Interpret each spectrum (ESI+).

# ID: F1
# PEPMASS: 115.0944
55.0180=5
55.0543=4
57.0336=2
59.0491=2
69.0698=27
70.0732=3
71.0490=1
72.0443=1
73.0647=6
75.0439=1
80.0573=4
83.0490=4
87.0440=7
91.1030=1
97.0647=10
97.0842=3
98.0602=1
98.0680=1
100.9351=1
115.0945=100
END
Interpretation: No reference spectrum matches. Formula: undetermined. Mass differences fit H2O to 97.0842, H2O + NH3 to 80.0573. Observed at 490 s.

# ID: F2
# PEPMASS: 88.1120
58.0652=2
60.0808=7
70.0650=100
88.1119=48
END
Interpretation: Ion formula C5H14N+; adduct and structure open. Observed at 533 s.

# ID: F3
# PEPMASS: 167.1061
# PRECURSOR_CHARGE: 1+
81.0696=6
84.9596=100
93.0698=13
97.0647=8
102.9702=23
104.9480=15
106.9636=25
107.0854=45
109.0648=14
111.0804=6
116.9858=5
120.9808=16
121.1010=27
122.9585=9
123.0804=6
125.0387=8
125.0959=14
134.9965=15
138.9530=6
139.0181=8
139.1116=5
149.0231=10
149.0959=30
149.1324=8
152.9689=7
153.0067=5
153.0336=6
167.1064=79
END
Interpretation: Ion formula C10H15O2+; adduct and structure open. Another ion of the same compound would help confirm this. Observed at 558 s.

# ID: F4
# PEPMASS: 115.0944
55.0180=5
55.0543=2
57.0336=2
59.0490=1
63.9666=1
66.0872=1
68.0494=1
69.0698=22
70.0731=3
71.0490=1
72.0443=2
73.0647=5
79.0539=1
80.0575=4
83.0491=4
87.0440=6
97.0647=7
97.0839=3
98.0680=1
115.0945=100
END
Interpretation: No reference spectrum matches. Formula: undetermined. Mass differences fit H2O to 97.0839, H2O + NH3 to 80.0575. Observed at 571 s.

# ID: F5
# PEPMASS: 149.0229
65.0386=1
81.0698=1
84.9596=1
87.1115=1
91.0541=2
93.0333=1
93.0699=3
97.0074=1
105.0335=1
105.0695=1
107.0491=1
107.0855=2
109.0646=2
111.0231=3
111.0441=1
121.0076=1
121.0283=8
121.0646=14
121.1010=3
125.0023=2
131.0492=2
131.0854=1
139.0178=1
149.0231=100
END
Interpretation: Ion formula C8H5O3+; adduct and structure open. A better scan would help confirm this. Observed at 580 s.

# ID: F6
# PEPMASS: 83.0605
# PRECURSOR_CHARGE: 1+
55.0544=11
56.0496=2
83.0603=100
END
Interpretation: Ion C4H7N2+, likely [M+H]+ of C4H6N2; structure open. Observed at 604 s.

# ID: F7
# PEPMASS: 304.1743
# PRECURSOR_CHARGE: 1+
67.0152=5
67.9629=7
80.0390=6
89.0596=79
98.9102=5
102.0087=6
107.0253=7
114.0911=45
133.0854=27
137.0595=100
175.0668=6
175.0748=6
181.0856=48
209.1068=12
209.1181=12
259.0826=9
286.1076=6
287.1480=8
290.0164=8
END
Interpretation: Assigned ions: 287.1480 C14H23O6+, 175.0748 C11H11O2+, 137.0595 C8H9O2+, 133.0854 C6H13O3+, 114.0911 C6H12NO+, 89.0596 C4H9O2+. Best ion formula, uncertain: C14H26NO6+. Observed at 763 s.

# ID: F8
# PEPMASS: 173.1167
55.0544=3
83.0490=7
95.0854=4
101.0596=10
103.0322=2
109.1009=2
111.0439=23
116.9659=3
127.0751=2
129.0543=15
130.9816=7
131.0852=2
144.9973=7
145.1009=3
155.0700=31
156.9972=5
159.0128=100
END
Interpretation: Best ion formula, uncertain: C9H17O3+. Another ion of the same compound would help confirm this. Observed at 779 s.

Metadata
Instrument: Q Exactive HF
Method: LC-HRMS Q Exactive HF, positive mode
Setting: river, Luxembourg monitoring
Extract: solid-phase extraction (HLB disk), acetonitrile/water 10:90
Material: river surface water
Project: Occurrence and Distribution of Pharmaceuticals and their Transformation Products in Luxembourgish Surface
